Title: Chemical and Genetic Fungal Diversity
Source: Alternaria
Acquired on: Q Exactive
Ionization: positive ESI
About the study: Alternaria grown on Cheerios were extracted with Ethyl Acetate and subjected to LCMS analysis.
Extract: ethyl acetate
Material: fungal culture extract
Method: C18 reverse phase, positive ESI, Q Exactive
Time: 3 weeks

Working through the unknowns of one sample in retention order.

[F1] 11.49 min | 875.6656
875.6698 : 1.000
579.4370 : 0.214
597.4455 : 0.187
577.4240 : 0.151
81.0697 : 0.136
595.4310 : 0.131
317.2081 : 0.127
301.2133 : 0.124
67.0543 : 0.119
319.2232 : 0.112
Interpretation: By mass alone: 81.0697 C6H9+, 67.0543 C5H7+.

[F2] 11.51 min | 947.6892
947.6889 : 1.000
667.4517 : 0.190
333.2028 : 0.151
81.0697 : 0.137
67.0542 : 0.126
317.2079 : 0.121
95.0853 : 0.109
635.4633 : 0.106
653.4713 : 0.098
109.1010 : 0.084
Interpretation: By mass alone: 109.1010 C8H13+, 95.0853 C7H11+, 81.0697 C6H9+, 67.0542 C5H7+.

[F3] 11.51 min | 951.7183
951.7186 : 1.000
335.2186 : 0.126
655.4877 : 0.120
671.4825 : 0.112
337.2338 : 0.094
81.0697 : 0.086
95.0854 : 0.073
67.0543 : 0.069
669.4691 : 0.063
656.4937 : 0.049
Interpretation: By mass alone: 95.0854 C7H11+, 81.0697 C6H9+, 67.0543 C5H7+.
